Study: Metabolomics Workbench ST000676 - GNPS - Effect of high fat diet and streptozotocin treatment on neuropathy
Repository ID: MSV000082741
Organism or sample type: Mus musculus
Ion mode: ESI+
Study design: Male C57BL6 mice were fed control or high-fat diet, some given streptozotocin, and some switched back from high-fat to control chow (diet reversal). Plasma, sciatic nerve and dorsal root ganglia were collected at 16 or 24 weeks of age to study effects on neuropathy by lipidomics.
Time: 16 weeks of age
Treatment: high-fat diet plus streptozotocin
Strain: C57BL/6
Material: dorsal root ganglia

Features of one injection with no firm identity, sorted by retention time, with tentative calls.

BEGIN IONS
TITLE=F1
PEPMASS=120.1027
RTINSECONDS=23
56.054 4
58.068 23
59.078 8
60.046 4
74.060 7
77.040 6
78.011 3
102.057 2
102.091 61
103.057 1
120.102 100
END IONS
Precursor loses H2O to 102.091, C2H6O to 74.060. By mass alone: 74.060 C3H8NO+. Formula: undetermined. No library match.

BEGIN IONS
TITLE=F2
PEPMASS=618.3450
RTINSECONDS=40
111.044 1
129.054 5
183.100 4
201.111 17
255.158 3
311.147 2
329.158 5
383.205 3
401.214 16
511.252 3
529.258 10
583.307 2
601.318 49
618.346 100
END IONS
Precursor loses NH3 to 601.318. Formula candidates: C28H53NNaO12+ (94% of fragment height). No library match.

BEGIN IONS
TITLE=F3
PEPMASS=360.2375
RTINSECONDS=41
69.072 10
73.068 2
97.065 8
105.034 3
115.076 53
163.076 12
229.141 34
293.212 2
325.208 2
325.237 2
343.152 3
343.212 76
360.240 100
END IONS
Best ion formula, uncertain: C18H34NO6+. The call may need more than this one scan.
Assigned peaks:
  360.240: C18H34NO6+ precursor
  343.212: C18H31O6+ (NH3 lost)
  115.076: C6H11O2+
  97.065: C6H9O+

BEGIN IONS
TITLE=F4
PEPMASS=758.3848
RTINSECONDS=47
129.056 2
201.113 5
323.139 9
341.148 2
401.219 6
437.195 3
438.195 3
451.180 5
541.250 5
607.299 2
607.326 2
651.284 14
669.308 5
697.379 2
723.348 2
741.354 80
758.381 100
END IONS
Formula candidates: C34H61N3NaO12S+ (100% of fragment height). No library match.

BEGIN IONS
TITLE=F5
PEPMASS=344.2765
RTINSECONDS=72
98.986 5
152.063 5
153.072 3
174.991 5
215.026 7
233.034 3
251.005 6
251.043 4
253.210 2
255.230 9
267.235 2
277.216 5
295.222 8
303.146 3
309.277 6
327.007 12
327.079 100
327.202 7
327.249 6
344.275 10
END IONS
Best ion formula, uncertain: C19H38NO4+. A better scan would help confirm this. Some main peaks are unassigned, so the spectrum may be mixed.

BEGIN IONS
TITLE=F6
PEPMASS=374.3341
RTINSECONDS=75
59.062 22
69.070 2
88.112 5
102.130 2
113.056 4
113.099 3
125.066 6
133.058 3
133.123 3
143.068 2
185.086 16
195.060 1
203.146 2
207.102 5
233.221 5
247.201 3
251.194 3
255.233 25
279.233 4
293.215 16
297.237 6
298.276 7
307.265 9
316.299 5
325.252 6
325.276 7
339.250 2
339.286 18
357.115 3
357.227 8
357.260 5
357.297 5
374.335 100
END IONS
By mass alone: 88.112 C5H14N+, 69.070 C5H9+. Formula: undetermined. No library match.

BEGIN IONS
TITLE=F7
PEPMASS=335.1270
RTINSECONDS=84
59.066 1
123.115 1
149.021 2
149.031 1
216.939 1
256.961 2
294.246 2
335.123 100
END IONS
Best ion formula, uncertain: C19H20NaO4+. Another ion of the same compound would help confirm this.

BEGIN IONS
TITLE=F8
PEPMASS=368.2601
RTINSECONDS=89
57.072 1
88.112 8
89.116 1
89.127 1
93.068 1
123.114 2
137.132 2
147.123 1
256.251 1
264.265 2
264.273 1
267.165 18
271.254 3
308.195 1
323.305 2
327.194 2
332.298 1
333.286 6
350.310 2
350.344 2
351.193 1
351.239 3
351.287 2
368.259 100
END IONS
By mass alone: 137.132 C10H17+, 88.112 C5H14N+. Formula: undetermined. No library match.

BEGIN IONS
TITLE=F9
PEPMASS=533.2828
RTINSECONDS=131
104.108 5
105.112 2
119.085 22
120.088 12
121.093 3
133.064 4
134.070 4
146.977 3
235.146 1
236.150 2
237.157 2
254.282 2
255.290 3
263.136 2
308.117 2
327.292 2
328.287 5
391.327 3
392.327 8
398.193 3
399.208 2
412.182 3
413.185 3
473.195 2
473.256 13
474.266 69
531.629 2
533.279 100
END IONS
By mass alone: 134.070 C7H8N3+, 119.085 C9H11+, 104.108 C5H14NO+. Formula: undetermined. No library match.

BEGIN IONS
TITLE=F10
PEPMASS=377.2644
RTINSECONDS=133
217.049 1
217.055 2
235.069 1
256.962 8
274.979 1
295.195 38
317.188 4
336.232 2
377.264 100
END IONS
Composition C21H38NaO4+; not identified further. Another ion of the same compound would help confirm this.

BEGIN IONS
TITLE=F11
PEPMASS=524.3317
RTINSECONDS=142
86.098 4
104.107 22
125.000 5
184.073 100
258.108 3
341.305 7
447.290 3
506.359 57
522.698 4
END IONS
C25H51NO8P+; most likely C25H50NO8P as [M+H]+. No structure assigned.
Assigned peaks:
  341.305: C21H41O3+
  184.073: C5H15NO4P+
  125.000: C2H6O4P+
  104.107: C5H14NO+

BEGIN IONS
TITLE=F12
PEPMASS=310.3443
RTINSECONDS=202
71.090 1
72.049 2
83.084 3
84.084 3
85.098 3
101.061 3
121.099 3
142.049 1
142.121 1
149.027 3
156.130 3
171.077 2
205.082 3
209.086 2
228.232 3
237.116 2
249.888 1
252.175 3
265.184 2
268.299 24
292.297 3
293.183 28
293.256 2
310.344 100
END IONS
Precursor loses C3H6 to 268.299. By mass alone: 101.061 C5H9O2+. Formula: undetermined. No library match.

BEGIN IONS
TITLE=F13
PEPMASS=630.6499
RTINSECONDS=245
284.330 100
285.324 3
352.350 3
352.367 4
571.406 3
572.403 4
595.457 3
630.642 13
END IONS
Formula candidates: C43H84NO+ (47% of fragment height). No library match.

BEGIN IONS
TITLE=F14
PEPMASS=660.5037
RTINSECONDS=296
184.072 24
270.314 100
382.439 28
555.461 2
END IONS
Formula candidates: C36H70NO9+ (87% of fragment height). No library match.

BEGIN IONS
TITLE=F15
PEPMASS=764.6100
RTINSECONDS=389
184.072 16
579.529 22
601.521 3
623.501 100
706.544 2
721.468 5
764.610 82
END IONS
A weak lead: PC O-34:0;O, C42H86NO8P, [M+H]+.
Assigned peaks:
  764.610: C42H87NO8P+ precursor
  623.501: C34H72O7P+
  184.072: C5H15NO4P+

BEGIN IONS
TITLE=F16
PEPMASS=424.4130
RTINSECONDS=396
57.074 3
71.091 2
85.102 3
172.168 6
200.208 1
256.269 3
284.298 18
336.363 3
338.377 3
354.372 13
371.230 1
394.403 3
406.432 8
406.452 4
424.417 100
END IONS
Best ion formula, uncertain: C27H54NO2+. The call may need more than this one scan.
